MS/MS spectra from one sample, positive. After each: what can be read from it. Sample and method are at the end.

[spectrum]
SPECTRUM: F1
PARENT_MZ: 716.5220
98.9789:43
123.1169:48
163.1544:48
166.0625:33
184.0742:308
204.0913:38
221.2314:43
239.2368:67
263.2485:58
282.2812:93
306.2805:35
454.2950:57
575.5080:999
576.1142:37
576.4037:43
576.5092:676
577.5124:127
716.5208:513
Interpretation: Ion formula C39H75NO8P+; adduct and structure open. tR 11.4 min.

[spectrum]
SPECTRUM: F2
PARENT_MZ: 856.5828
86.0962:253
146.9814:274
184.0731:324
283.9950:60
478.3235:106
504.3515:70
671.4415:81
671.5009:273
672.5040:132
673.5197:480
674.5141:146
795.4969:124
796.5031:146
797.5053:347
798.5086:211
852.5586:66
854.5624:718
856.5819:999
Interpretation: Best ion formula, uncertain: C48H84NNaO8P+. This scan alone may not settle the call. (p = 0.75). tR 11.5 min.
Peak formulas, by exact mass: 86.0962 C5H12N+; 146.9814 C2H5NaO4P+; 478.3235 C22H50NNaO6P+; 673.5197 C45H69O4+; 797.5053 C45H75NaO8P+; 798.5086 C45H76NaO8P+•; 856.5819 precursor

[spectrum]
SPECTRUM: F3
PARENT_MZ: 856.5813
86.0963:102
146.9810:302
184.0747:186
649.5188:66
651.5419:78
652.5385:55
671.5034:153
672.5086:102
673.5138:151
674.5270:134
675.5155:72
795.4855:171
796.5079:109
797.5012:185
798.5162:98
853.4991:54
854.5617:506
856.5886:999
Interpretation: No confident match or formula. tR 11.5 min.

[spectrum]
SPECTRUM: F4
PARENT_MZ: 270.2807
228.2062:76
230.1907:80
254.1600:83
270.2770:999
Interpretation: Best ion formula, uncertain: C17H36NO+. This scan alone may not settle the call. tR 11.5 min.

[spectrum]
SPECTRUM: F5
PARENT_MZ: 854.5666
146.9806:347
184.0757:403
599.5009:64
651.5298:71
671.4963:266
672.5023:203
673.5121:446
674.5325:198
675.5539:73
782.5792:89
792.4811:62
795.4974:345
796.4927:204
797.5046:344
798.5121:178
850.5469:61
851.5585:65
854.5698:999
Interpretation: Best ion formula, uncertain: C48H82NNaO8P+. Likely class: Glycerophospholipids. (p = 0.65). tR 11.5 min.
Peak formulas, by exact mass: 146.9806 C2H5NaO4P+; 184.0757 C12H10NO+; 796.4927 C45H74NaO8P+•; 797.5046 C45H75NaO8P+; 854.5698 precursor

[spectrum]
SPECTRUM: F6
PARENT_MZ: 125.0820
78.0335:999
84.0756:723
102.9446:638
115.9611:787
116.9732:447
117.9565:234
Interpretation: Best ion formula, uncertain: C5H9N4+. tR 11.5 min.

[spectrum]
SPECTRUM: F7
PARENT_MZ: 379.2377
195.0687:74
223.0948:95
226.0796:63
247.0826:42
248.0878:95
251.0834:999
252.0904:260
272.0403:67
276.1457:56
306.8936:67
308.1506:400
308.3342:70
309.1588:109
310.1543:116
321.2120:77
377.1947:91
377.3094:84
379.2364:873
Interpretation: Best ion formula, uncertain: C24H31N2O2+. This scan alone may not settle the call. tR 11.5 min.

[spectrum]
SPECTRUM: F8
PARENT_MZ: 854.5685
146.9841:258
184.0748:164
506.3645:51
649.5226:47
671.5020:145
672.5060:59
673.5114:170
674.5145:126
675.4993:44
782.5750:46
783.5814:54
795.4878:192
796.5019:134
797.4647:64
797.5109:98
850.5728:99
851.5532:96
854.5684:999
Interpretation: Likely formula C48H82NO8P ([M+Na]+, ion C48H82NNaO8P+). This scan alone may not settle the call. (p = 0.87). tR 11.6 min.
Peak formulas, by exact mass: 146.9841 C4H4O4P+; 184.0748 C12H10NO+; 782.5750 C46H82NNaO5P+; 795.4878 C45H73NaO8P+; 796.5019 C45H74NaO8P+•; 797.5109 C45H75NaO8P+; 854.5684 precursor

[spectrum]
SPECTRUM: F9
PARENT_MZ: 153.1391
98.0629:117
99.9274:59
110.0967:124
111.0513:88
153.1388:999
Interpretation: Best ion formula, uncertain: C9H17N2+. tR 11.6 min.

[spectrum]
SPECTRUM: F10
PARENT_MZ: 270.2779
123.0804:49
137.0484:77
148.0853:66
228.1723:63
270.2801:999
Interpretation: Best ion formula, uncertain: C17H36NO+. This scan alone may not settle the call. tR 11.6 min.

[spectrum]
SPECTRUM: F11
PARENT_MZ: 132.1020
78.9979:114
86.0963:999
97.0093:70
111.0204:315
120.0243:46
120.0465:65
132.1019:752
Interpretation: Likely formula C6H13NO2 ([M+H]+, ion C6H14NO2+). This scan alone may not settle the call. (p = 0.92). tR 11.6 min.
Candidates for C6H13NO2 [M+H]+, with the chance of each: Leucine, CC(C)CC(N)C(=O)O, p=16%; Isoleucine, CCC(C)C(N)C(=O)O, p=3%; none of these, p=81%
Peak formulas, by exact mass: 86.0963 C5H12N+; 132.1019 precursor

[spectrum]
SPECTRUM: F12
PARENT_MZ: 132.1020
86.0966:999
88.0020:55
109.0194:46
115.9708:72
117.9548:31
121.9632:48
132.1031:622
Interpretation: Losses from the precursor: CH2O2 to 86.0966. Tentative formulas, best first: C6H14NO2+, score 0.47. tR 11.6 min.

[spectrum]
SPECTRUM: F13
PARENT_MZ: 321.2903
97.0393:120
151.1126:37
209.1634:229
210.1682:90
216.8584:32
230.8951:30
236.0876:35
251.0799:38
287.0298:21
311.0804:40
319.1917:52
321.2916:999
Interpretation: Best ion formula, uncertain: C20H37N2O+. This scan alone may not settle the call. tR 11.6 min.

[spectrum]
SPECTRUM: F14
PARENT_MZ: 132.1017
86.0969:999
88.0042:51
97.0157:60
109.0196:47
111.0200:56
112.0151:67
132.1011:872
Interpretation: [M+H]+ of C6H13NO2; a weak lead is Leucine, CC(C)CC(N)C(=O)O or something close to it. (p = 0.63). tR 11.6 min.
Candidates for C6H13NO2 [M+H]+, with the chance of each: Leucine, CC(C)CC(N)C(=O)O, p=63%; Isoleucine, CCC(C)C(N)C(=O)O, p=6%; none of these, p=31%
Peak formulas, by exact mass: 86.0969 C5H12N+; 132.1011 precursor

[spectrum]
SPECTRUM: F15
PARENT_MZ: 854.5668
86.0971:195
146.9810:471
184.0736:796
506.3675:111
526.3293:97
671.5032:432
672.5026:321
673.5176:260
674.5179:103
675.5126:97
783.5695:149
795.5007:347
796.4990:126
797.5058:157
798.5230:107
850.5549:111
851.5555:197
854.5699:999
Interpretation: Ion formula C48H82NNaO8P+; adduct and structure open. Likely class: Glycerophospholipids. This scan alone may not settle the call. (p = 0.95). tR 11.6 min.
Peak formulas, by exact mass: 86.0971 C5H12N+; 146.9810 C2H5NaO4P+; 796.4990 C45H74NaO8P+•; 797.5058 C45H75NaO8P+; 854.5699 precursor

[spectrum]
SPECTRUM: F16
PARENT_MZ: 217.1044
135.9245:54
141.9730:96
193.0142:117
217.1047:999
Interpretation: Likely inorganic or metal-containing ion. This scan alone may not settle the call. (p = 0.77). tR 11.8 min.

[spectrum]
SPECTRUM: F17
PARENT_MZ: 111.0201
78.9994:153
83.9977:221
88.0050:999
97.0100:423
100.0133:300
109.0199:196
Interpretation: Best ion formula, uncertain: C2H8O3P+. This scan alone may not settle the call. Some main peaks are unassigned, so the spectrum may be mixed. tR 11.8 min.

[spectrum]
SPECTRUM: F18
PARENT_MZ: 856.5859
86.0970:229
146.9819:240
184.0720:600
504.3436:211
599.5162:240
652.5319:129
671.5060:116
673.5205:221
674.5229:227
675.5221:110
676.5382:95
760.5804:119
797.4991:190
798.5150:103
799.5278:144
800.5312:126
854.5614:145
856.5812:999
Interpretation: A weak lead: PC 42:9, C50H82NO8P, [M+H]+. (p = 0.58). tR 11.8 min.
Peak formulas, by exact mass: 86.0970 C5H12N+; 184.0720 C5H15NO4P+; 798.5150 C47H75O8P+•; 799.5278 C47H76O8P+; 856.5812 precursor

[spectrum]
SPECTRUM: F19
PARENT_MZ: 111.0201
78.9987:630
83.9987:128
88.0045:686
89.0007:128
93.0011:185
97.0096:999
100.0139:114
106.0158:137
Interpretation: Best ion formula, uncertain: C2H8O3P+. This scan alone may not settle the call. Some main peaks are unassigned, so the spectrum may be mixed. tR 11.8 min.

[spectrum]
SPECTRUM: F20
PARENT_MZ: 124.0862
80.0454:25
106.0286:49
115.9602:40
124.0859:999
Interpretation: Ion formula C6H10N3+; adduct and structure open. This scan alone may not settle the call. tR 11.9 min.

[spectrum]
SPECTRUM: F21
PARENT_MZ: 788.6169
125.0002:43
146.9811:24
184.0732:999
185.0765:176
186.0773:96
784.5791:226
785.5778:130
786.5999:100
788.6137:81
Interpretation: Likely formula C44H86NO8P ([M+H]+, ion C44H87NO8P+). This scan alone may not settle the call. (p = 0.91). tR 11.9 min.
Peak formulas, by exact mass: 125.0002 C2H6O4P+; 184.0732 C5H15NO4P+; 788.6137 precursor

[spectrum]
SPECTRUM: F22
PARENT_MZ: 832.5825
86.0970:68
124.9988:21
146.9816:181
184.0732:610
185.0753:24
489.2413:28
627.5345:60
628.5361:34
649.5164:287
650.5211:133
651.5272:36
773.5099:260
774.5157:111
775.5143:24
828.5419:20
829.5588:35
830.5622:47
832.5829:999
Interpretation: Best ion formula, uncertain: C46H84NNaO8P+. (p = 0.61). tR 11.9 min.
Peak formulas, by exact mass: 86.0970 C5H12N+; 146.9816 C2H5NaO4P+; 773.5099 C43H75NaO8P+; 832.5829 precursor

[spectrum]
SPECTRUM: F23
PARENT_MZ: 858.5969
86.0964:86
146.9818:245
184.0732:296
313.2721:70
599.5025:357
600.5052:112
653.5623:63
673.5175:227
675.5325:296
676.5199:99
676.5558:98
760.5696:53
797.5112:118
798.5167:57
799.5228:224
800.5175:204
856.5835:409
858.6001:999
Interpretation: Best ion formula, uncertain: C48H86NNaO8P+. (p = 0.81). tR 12.0 min.
Peak formulas, by exact mass: 86.0964 C5H12N+; 146.9818 C2H5NaO4P+; 313.2721 C19H37O3+; 799.5228 C45H77NaO8P+; 800.5175 C44H76NNaO8P+; 858.6001 precursor

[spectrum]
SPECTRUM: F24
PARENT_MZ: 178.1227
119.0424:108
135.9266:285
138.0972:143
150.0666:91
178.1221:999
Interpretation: Best ion formula, uncertain: C11H16NO+. tR 12.0 min.

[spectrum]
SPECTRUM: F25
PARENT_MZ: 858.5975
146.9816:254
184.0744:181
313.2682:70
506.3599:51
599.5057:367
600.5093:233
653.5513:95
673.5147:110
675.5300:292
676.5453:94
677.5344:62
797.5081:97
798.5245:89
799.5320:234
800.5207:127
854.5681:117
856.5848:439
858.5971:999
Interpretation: Best ion formula, uncertain: C48H86NNaO8P+. tR 12.1 min.

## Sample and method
Source: Mus musculus
Mass spectrometer: maXis
Health: autism spectrum disorder model
Title: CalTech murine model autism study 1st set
